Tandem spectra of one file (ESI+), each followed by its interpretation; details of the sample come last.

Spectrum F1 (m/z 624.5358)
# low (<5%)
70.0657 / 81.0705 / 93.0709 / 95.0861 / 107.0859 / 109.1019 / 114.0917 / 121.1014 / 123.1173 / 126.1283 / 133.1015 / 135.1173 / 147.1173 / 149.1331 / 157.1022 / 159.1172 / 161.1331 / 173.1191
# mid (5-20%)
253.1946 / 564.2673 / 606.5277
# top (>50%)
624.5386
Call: Fragments with one fitting formula: 161.1331 C12H17+, 159.1172 C12H15+, 149.1331 C11H17+, 147.1173 C11H15+, 135.1173 C10H15+, 133.1015 C10H13+, 123.1173 C9H15+, 121.1014 C9H13+, 114.0917 C6H12NO+, 107.0859 C8H11+. Retention 19.7 min.

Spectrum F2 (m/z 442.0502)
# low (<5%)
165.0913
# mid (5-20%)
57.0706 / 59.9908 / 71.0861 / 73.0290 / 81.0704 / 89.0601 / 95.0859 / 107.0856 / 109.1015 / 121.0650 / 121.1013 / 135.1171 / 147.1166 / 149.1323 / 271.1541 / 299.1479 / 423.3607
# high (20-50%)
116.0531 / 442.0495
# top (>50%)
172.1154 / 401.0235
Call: Fragments with one fitting formula: 149.1323 C11H17+, 147.1166 C11H15+, 135.1171 C10H15+, 121.1013 C9H13+, 121.0650 C8H9O+, 109.1015 C8H13+, 107.0856 C8H11+, 95.0859 C7H11+, 89.0601 C4H9O2+, 81.0704 C6H9+. Retention 18.1 min.

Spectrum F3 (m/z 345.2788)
# low (<5%)
69.0704 [C5H9+] / 177.1636 [C13H21+] / 287.2364 [C20H31O+ (loss of C3H6O)]
# mid (5-20%)
81.0703 [C6H9+] / 89.0601 / 95.0858 [C7H11+] / 111.1171 [C8H15+] / 121.1014 [C9H13+] / 123.1171 [C9H15+] / 133.0858 / 135.1165 [C10H15+] / 137.1324 [C10H17+] / 149.1323 [C11H17+] / 163.1479 [C12H19+] / 205.1951 [C15H25+] / 245.2255 / 269.2272 [C20H29+ (loss of C3H8O2)] / 327.2682 [C23H35O+ (loss of H2O)]
# high (20-50%)
109.1013 [C8H13+] / 328.2044
# top (>50%)
85.0288 [C4H5O2+] / 345.2783 [C23H37O2+ (precursor)]
Call: Tentative composition C23H37O2+. Retention 19.9 min.

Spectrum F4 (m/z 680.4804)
# low (<5%)
93.0702 [C7H9+] / 107.0858 [C8H11+] / 121.1012 [C9H13+]
# mid (5-20%)
67.9160 / 81.0704 [C6H9+] / 95.0858 [C7H11+] / 98.0969 / 439.2002 / 593.2803
# high (20-50%)
607.3911 [C38H56O4P+ (loss of C4H11N)]
# top (>50%)
495.2652 [C30H40O4P+] / 551.3290 [C34H48O4P+] / 663.4528 [C42H64O4P+ (loss of NH3)]
Call: Likely Tris(2,4-di-tert-butylphenyl)phosphate, CC(C)(C)c1ccc(OP(=O)(Oc2ccc(C(C)(C)C)cc2C(C)(C)C)Oc2ccc(C(C)(C)C)cc2C(C)(C)C)c(C(C)(C)C)c1 (C42H63O4P, [M+NH4]+). Retention 19.5 min.
Ranked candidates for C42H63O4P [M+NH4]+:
  Tris(2,4-di-tert-butylphenyl)phosphate, CC(C)(C)c1ccc(OP(=O)(Oc2ccc(C(C)(C)C)cc2C(C)(C)C)Oc2ccc(C(C)(C)C)cc2C(C)(C)C)c(C(C)(C)C)c1, p=71%
  tris(3,5-ditert-butylphenyl) phosphate, CC(C)(C)c1cc(OP(=O)(Oc2cc(C(C)(C)C)cc(C(C)(C)C)c2)Oc2cc(C(C)(C)C)cc(C(C)(C)C)c2)cc(C(C)(C)C)c1, p=4%
  not listed, p=25%

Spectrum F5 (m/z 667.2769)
# low (<5%)
81.0703 [C6H9+] / 274.0983 [C17H12N3O+] / 517.2232 / 527.3466 / 565.2408 / 578.2147 / 589.2411 / 639.2767
# mid (5-20%)
507.2368 / 561.2154 [C35H31NO6+•] / 579.2618 / 607.2558 [C35H35N4O6+ (loss of C2H4O2)] / 621.2339 [C35H33N4O7+ (loss of C2H6O)]
# high (20-50%)
580.2676 [C34H36N4O5+•]
# top (>50%)
667.2759 [C37H39N4O8+ (precursor)]
Call: Ion C37H39N4O8+, likely [M+H]+ of C37H38N4O8; structure open. Retention 18.2 min.
Ranked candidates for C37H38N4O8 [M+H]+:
  CCC1=C(C)C2=NC1=CC1=C(C)C3=C(O)C(C)(C(=O)OC)C(=C4NC(=CC5=NC(=C2)C(C(=O)C(=O)OC)=C5C)C(C)C4CCC(=O)O)C3=N1 (in silico), p=4%
  CCOC(=O)CCC1C2=NC(=CC3=NC(=CC4=NC(=CC5=NC6=C2C(O)(C(=O)OC)OC(=O)C6=C5C)C(CC)=C4C)C(C(C)=O)=C3C)C1C (in silico), p=3%
  CCOC(=O)CCC1C2=NC(=CC3=NC(=CC4=NC(=CC5=NC6=C2C(O)(C(=O)OC)C(=O)C6=C5C=O)C(CC)C4C)C(C(C)=O)=C3C)C1C (in silico), p=3%
  not listed, p=90%

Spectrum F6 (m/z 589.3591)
# low (<5%)
55.0549 [C4H7+] / 191.1794 [C14H23+]
# mid (5-20%)
55.0186 [C3H3O+] / 57.0706 [C4H9+] / 69.0705 [C5H9+] / 71.0498 [C4H7O+] / 83.0860 [C6H11+] / 95.0860 [C7H11+] / 97.1017 [C7H13+] / 109.0287 [C6H5O2+] / 109.1014 [C8H13+] / 111.1172 [C8H15+] / 121.1015 [C9H13+] / 127.0391 [C6H7O3+] / 135.1168 [C10H15+] / 197.0812 [C10H13O4+] / 303.1438 [C14H23O7+] / 441.2849 [C24H41O7+]
# top (>50%)
209.1900 [C14H25O+] / 511.3266 [C28H47O8+ (loss of C2H6O3)]
Call: Tentative composition C30H53O11+. This ion alone may not settle the call. Retention 18.3 min.

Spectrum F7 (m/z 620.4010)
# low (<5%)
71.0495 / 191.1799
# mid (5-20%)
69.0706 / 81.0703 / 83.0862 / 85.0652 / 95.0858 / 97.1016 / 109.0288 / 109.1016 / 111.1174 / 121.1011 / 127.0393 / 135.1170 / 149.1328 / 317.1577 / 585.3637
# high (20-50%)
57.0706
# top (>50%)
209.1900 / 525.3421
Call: Formula candidates: C31H58NO11+, score 0.52. Top candidate: [M+NH4]+ of C31H54O11. Assuming C31H58NO11+: fragments: 585.3637 C31H53O10+, 525.3421 C29H49O8+, 209.1900 C14H25O+, 191.1799 C14H23+, 149.1328 C11H17+, 135.1170 C10H15+, 127.0393 C6H7O3+, 121.1011 C9H13+, 111.1174 C8H15+, 109.1016 C8H13+, 109.0288 C6H5O2+, 97.1016 C7H13+, 95.0858 C7H11+, 85.0652 C5H9O+, 83.0862 C6H11+, 81.0703 C6H9+, 71.0495 C4H7O+, 69.0706 C5H9+, 57.0706 C4H9+. Retention 18.4 min.

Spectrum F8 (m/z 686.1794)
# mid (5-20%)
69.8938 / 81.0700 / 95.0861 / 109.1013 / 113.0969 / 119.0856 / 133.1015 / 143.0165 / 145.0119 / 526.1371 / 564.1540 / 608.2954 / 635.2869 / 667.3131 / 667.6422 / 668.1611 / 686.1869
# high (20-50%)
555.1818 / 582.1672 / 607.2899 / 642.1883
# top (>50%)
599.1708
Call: Mass differences fit CO2 to 642.1883. Fragments with one fitting formula: 133.1015 C10H13+, 119.0856 C9H11+, 109.1013 C8H13+, 95.0861 C7H11+, 81.0700 C6H9+. Retention 19.2 min.

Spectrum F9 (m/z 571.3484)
# mid (5-20%)
55.0186 [C3H3O+] / 55.0549 [C4H7+] / 57.0706 [C4H9+] / 67.0548 [C5H7+] / 81.0340 [C5H5O+] / 81.0703 [C6H9+] / 95.0860 [C7H11+] / 97.0653 [C6H9O+] / 109.1015 [C8H13+] / 111.1171 [C8H15+] / 135.1169 [C10H15+] / 197.0806 [C10H13O4+] / 285.1333 [C14H21O6+]
# high (20-50%)
69.0705 [C5H9+] / 71.0498 [C4H7O+] / 97.1016 [C7H13+] / 109.0287 [C6H5O2+] / 121.1014 [C9H13+] / 127.0392 [C6H7O3+]
# top (>50%)
83.0860 [C6H11+] / 209.1900 [C14H25O+] / 511.3264 [C28H47O8+ (loss of C2H4O2)]
Call: Ion C30H51O10+, likely [M+H]+ of C30H50O10; structure open. Retention 18.3 min.

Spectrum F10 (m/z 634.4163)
# mid (5-20%)
57.0705 [C4H9+] / 69.0705 [C5H9+] / 71.0497 [C4H7O+] / 81.0704 [C6H9+] / 83.0861 [C6H11+] / 93.0702 [C7H9+] / 95.0860 [C7H11+] / 97.1016 [C7H13+] / 107.0857 [C8H11+] / 109.0288 [C6H5O2+] / 109.1014 [C8H13+] / 111.1174 [C8H15+] / 121.1013 [C9H13+] / 123.1171 [C9H15+] / 127.0391 [C6H7O3+] / 135.1168 [C10H15+] / 149.1326 [C11H17+] / 303.1444 [C14H23O7+] / 308.2942 [C20H38NO+] / 599.3790 [C32H55O10+ (loss of H2O + NH3)]
# top (>50%)
237.2213 [C16H29O+] / 539.3578 [C30H51O8+ (loss of C2H9NO3)]
Call: Ion C32H60NO11+, likely [M+NH4]+ of C32H56O11; structure open. Retention 19.8 min.

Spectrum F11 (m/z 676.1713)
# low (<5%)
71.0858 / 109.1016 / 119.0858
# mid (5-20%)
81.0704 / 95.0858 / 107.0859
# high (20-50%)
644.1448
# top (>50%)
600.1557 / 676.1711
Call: Formula candidates: C27H34NO19+, score 0.35. Mass differences fit CH4O to 644.1448. Fragments with one fitting formula: 107.0859 C8H11+, 95.0858 C7H11+, 81.0704 C6H9+. Retention 19.8 min.

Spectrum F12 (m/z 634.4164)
# low (<5%)
133.1013 [C10H13+] / 149.1331 [C11H17+] / 161.1326 [C12H17+] / 191.1792 [C14H23+]
# mid (5-20%)
57.0706 [C4H9+] / 69.0703 [C5H9+] / 81.0703 [C6H9+] / 83.0860 [C6H11+] / 85.0652 [C5H9O+] / 95.0858 [C7H11+] / 97.1015 [C7H13+] / 107.0857 [C8H11+] / 109.0287 [C6H5O2+] / 109.1013 [C8H13+] / 111.1173 [C8H15+] / 121.1015 [C9H13+] / 135.1170 [C10H15+] / 331.1743 / 455.2975 / 599.3762
# high (20-50%)
209.1900 [C14H25O+]
# top (>50%)
539.3579 [C30H51O8+ (loss of C2H9NO3)]
Call: Ion C32H60NO11+, likely [M+NH4]+ of C32H56O11; structure open. Retention 19.3 min.

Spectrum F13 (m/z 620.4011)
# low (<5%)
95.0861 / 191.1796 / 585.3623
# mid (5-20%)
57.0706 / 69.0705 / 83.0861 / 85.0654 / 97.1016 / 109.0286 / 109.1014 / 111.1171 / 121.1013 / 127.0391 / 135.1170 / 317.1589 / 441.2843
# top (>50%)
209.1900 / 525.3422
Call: Formula candidates: C31H58NO11+, score 0.50. Top candidate: [M+NH4]+ of C31H54O11. Assuming C31H58NO11+: assigned ions: 585.3623 C31H53O10+, 525.3422 C29H49O8+, 441.2843 C24H41O7+, 317.1589 C15H25O7+, 209.1900 C14H25O+, 191.1796 C14H23+, 135.1170 C10H15+, 127.0391 C6H7O3+, 121.1013 C9H13+, 111.1171 C8H15+, 109.1014 C8H13+, 109.0286 C6H5O2+, 97.1016 C7H13+, 95.0861 C7H11+, 85.0654 C5H9O+, 83.0861 C6H11+, 69.0705 C5H9+, 57.0706 C4H9+. Retention 18.8 min.

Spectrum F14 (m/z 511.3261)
# low (<5%)
67.0548 [C5H7+] / 81.0704 [C6H9+]
# mid (5-20%)
55.0185 [C3H3O+] / 55.0549 [C4H7+] / 57.0705 [C4H9+] / 71.0497 [C4H7O+] / 81.0340 [C5H5O+] / 95.0859 [C7H11+] / 97.1016 [C7H13+] / 109.0287 [C6H5O2+] / 109.1014 [C8H13+] / 111.1171 [C8H15+] / 121.1013 [C9H13+] / 127.0391 [C6H7O3+] / 135.1169 [C10H15+] / 197.0808 [C10H13O4+] / 285.1331 [C14H21O6+] / 423.2738 [C24H39O6+ (loss of C4H8O2)]
# high (20-50%)
69.0705 [C5H9+] / 83.0860 [C6H11+]
# top (>50%)
209.1899 [C14H25O+] / 511.3264 [C28H47O8+ (precursor)]
Call: Tentative composition C28H47O8+. This ion alone may not settle the call. Retention 18.3 min.

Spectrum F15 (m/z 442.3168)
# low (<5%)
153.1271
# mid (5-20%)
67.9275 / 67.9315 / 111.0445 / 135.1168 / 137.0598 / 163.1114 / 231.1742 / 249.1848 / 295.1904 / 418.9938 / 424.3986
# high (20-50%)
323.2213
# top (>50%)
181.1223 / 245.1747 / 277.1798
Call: Formula candidates: C24H44NO6+, score 0.63. Assuming C24H44NO6+: fragments: 323.2213 C19H31O4+, 295.1904 C17H27O4+, 249.1848 C16H25O2+, 245.1747 C13H25O4+, 231.1742 C16H23O+, 181.1223 C11H17O2+, 163.1114 C11H15O+, 153.1271 C10H17O+, 137.0598 C8H9O2+, 135.1168 C10H15+, 111.0445 C6H7O2+. Retention 18.6 min.

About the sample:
Species: Solanum
MS platform: Q Exactive Plus
Preparation in this study: Herbarium plant material extracted; LC-MS/MS on Q Exactive Plus in positive mode.
Study design: Herbarium leaf specimens from 15 Solanum species were profiled by untargeted LC-MS/MS. The design is a survey of species chemistry, with no treatment groups.
Material: herbarium plant specimen
Method: positive mode, Q Exactive Plus
Title: RFA Herbarium Solanum samples 2018
